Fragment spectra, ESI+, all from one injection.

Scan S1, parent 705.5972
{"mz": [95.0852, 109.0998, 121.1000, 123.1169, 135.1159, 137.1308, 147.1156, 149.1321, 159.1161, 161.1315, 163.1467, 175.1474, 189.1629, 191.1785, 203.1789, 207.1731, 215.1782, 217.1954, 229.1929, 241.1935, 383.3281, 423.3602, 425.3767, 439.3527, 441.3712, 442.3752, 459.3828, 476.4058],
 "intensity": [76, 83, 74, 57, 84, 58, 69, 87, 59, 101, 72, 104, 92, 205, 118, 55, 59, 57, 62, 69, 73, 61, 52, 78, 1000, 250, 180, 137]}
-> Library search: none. No confident formula. Fragments with one fitting formula: 163.1467 C12H19+, 159.1161 C12H15+, 147.1156 C11H15+, 135.1159 C10H15+, 123.1169 C9H15+, 109.0998 C8H13+, 95.0852 C7H11+. tR 12.3 min.

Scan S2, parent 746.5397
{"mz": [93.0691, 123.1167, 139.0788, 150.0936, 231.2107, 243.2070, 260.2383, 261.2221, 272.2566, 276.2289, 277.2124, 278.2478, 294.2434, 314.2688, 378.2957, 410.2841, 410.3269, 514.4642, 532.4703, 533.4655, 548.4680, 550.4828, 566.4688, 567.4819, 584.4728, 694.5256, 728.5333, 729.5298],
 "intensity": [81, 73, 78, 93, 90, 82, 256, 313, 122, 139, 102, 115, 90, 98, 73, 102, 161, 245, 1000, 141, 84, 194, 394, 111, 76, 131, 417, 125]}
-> C40H76NO11+; most likely C40H75NO11 as [M+H]+. No structure assigned. Estimated probability 0.84. tR 12.3 min.
Fragment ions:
  566.4688 C38H62O3+•
  550.4828 C34H64NO4+
  548.4680 C34H62NO4+
  532.4703 C34H62NO3+
  410.3269 C24H44NO4+
  410.2841 C30H36N+
  314.2688 C18H36NO3+
  278.2478 C18H32NO+
  272.2566 C16H34NO2+
  231.2107 C17H27+
  123.1167 C9H15+
  93.0691 C7H9+

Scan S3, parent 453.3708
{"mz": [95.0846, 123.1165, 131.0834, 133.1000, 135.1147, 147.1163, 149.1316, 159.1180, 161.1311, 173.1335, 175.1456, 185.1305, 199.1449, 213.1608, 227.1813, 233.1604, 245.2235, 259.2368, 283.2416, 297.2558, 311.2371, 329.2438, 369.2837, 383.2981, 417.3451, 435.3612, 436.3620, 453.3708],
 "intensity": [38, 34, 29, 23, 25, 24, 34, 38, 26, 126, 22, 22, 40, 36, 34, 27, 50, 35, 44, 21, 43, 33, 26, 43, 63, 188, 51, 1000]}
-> Tentative composition C31H49O2+. tR 12.3 min.

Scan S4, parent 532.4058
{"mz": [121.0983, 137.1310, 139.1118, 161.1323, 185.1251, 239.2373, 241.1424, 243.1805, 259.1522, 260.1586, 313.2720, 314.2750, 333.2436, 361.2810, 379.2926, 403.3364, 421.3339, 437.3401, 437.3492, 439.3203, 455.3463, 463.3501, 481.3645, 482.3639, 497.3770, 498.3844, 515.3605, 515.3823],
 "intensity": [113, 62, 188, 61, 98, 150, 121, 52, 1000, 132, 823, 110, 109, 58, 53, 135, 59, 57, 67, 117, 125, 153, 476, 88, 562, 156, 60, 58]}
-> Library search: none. No confident formula. Fragments with one fitting formula: 139.1118 C9H15O+, 137.1310 C10H17+. tR 12.3 min.

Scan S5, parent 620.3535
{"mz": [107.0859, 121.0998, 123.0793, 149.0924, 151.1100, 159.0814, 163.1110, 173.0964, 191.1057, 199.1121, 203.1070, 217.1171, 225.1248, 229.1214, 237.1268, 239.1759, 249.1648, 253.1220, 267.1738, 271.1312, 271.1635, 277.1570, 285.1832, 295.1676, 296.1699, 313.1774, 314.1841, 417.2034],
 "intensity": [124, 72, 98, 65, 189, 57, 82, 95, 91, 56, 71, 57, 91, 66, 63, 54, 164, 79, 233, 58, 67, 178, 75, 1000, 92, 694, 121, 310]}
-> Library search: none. No confident formula. Fragments with one fitting formula: 107.0859 C8H11+. tR 12.4 min.

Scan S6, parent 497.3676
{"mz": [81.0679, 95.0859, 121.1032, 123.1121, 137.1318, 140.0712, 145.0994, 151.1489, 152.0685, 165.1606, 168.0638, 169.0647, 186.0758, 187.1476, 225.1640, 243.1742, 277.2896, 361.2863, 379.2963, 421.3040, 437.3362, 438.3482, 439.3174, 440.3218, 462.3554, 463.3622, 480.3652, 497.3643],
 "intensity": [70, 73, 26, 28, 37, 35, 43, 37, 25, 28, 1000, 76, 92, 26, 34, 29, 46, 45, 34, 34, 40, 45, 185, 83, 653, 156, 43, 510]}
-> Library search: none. Formula candidates: C24H54N2O6P+ 0.19. Fragments with one fitting formula: 95.0859 C7H11+. tR 12.4 min.

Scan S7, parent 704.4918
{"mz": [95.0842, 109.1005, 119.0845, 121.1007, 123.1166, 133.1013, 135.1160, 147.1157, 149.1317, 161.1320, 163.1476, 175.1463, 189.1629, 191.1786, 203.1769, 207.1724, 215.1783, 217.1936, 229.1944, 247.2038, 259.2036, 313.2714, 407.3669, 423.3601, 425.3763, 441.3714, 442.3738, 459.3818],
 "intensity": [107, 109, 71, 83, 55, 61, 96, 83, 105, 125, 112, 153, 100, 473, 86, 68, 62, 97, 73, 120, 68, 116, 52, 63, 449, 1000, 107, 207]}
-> C37H70NO11+; most likely C37H66O11 as [M+NH4]+. No structure assigned. tR 12.4 min.

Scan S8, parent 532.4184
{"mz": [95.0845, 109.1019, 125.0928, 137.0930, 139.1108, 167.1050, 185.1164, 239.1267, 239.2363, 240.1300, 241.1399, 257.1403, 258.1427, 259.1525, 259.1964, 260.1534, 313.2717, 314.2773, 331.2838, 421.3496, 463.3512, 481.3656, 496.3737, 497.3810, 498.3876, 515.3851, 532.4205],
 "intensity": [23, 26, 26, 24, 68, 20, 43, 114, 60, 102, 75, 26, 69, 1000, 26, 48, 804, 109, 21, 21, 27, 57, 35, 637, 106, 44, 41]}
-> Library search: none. Formula candidates: C29H58NO7+ 0.37. Mass differences fit H2O + NH3 to 497.3810. tR 12.5 min.

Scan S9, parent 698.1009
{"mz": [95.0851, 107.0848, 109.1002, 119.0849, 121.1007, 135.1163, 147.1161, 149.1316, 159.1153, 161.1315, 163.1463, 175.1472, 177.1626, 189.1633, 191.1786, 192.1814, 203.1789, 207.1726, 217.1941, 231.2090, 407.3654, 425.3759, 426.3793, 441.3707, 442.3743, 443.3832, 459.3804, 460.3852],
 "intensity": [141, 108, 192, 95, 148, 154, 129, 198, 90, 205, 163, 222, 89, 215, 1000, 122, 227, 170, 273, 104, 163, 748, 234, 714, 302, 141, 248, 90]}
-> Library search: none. No confident formula. Fragments with one fitting formula: 159.1153 C12H15+, 147.1161 C11H15+, 135.1163 C10H15+, 119.0849 C9H11+, 109.1002 C8H13+, 107.0848 C8H11+, 95.0851 C7H11+. tR 12.5 min.

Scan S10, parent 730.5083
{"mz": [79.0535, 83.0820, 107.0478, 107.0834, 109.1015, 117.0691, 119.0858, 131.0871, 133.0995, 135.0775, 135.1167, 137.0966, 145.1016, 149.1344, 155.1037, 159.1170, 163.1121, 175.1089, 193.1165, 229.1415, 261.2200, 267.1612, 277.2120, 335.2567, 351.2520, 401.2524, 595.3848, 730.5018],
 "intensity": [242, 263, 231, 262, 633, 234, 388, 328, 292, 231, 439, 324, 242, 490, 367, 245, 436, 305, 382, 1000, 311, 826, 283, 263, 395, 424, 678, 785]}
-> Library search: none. No confident formula. Fragments with one fitting formula: 159.1170 C12H15+, 135.1167 C10H15+, 119.0858 C9H11+, 117.0691 C9H9+, 109.1015 C8H13+, 79.0535 C6H7+. tR 12.5 min.

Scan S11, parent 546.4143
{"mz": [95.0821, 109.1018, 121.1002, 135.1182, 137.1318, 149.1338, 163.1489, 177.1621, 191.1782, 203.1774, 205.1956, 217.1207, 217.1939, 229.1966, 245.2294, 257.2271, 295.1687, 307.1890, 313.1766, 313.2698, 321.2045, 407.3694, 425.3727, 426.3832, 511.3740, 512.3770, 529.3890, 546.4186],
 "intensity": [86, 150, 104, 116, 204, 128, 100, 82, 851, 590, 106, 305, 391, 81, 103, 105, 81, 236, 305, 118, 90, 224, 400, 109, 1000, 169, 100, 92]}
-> C33H56NO5+; most likely C33H52O5 as [M+NH4]+. No structure assigned. Estimated probability 0.82. tR 12.5 min.
Fragment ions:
  546.4186 C33H56NO5+ precursor
  529.3890 C33H53O5+ (NH3 lost)
  511.3740 C33H51O4+ (H2O + NH3 lost)
  426.3832 C30H50O+•
  321.2045 C19H29O4+
  307.1890 C18H27O4+
  295.1687 C20H23O2+
  217.1939 C16H25+
  217.1207 C14H17O2+
  203.1774 C15H23+
  191.1782 C14H23+
  177.1621 C13H21+
  137.1318 C10H17+

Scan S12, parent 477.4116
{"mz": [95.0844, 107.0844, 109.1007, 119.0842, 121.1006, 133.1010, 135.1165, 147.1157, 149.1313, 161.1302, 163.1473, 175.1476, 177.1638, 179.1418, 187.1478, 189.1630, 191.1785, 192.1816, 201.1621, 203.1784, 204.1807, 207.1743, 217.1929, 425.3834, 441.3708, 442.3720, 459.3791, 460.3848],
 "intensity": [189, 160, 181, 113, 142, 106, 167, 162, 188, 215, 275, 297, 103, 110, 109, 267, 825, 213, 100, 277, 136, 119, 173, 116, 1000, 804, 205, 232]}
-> C30H54NO3+; most likely C30H50O3 as [M+NH4]+. No structure assigned. The selected precursor is its M+1 isotope peak. Estimated probability 0.92. tR 12.6 min.

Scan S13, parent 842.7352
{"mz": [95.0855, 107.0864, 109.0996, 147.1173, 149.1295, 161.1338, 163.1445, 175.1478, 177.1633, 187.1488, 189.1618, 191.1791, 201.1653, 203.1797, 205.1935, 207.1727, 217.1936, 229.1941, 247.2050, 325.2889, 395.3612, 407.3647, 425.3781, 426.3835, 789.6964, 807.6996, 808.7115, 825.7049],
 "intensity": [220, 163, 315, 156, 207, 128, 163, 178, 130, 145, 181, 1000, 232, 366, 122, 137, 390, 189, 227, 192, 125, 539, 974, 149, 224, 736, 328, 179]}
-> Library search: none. No confident formula. Mass differences fit NH3 to 825.7049, H2O + NH3 to 807.6996. Fragments with one fitting formula: 95.0855 C7H11+. tR 12.6 min.

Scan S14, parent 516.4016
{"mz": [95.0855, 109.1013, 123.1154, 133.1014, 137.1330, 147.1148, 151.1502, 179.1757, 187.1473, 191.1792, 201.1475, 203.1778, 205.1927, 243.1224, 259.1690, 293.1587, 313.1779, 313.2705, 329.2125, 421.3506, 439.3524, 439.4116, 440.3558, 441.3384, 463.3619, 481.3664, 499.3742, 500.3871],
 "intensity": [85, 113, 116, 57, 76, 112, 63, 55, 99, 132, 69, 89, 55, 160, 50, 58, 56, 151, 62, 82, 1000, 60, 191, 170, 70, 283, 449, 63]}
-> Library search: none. Formula candidates: C32H54NO4+ 0.49; C27H54N3O6+ 0.18. Mass differences fit NH3 to 499.3742. Fragments with one fitting formula: 123.1154 C9H15+, 109.1013 C8H13+, 95.0855 C7H11+. tR 12.6 min.

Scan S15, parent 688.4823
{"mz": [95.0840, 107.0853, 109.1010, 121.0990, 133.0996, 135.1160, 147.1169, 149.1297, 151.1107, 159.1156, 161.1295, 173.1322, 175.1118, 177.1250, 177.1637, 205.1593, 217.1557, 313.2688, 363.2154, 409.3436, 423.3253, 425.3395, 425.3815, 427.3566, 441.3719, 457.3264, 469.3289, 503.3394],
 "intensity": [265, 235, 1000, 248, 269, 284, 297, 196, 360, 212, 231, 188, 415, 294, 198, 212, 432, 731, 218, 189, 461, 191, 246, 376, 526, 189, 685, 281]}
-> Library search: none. No confident formula. Fragments with one fitting formula: 173.1322 C13H17+, 159.1156 C12H15+, 147.1169 C11H15+, 135.1160 C10H15+, 109.1010 C8H13+, 107.0853 C8H11+. tR 12.6 min.

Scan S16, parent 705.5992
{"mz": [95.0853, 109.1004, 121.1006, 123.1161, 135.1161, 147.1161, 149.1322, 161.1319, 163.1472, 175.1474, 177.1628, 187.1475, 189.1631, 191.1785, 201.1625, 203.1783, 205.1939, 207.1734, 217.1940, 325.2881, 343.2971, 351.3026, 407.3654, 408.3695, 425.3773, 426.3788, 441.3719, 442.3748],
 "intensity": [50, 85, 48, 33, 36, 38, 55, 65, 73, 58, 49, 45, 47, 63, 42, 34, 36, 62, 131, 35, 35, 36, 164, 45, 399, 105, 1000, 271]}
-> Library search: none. No confident formula. Fragments with one fitting formula: 163.1472 C12H19+, 109.1004 C8H13+. tR 12.7 min.

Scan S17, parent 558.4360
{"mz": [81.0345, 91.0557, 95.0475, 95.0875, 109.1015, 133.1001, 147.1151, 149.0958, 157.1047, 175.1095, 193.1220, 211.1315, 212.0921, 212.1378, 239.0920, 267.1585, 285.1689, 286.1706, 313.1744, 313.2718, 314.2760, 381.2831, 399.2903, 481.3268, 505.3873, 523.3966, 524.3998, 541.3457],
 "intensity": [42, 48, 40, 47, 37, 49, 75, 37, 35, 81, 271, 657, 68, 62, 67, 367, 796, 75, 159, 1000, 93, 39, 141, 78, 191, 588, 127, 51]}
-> Tentative composition C31H60NO7+. tR 12.7 min.
Fragment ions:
  523.3966 C31H55O6+ (H2O + NH3 lost)
  505.3873 C31H53O5+ (2 H2O + NH3 lost)
  313.2718 C19H37O3+
  285.1689 C15H25O5+
  267.1585 C15H23O4+
  211.1315 C12H19O3+
  193.1220 C12H17O2+

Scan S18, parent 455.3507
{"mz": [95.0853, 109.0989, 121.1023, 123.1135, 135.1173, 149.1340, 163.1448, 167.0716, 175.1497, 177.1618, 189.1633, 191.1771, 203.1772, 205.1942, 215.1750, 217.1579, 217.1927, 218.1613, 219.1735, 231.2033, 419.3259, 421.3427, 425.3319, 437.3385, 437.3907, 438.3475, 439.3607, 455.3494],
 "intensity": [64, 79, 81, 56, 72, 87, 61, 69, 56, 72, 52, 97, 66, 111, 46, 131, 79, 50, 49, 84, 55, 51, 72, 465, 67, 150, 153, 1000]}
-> Tentative composition C30H47O3+. A better scan would help confirm this. tR 12.7 min.

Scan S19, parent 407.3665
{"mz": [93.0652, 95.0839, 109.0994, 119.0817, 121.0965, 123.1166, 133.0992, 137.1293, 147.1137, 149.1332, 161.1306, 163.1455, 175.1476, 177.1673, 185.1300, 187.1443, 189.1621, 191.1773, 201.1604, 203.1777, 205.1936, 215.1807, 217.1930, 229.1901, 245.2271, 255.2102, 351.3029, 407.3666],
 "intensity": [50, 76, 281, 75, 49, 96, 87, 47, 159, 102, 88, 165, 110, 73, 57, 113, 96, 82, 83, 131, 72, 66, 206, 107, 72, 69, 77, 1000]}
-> Composition C30H47+; not identified further. A better scan would help confirm this. tR 12.7 min.

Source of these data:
Sample origin: Euphorbia myrsinites
MS platform: Maxis II q-TOF
Preparation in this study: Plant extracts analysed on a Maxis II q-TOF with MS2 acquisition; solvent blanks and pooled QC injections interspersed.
Title: Various plant parts
MassIVE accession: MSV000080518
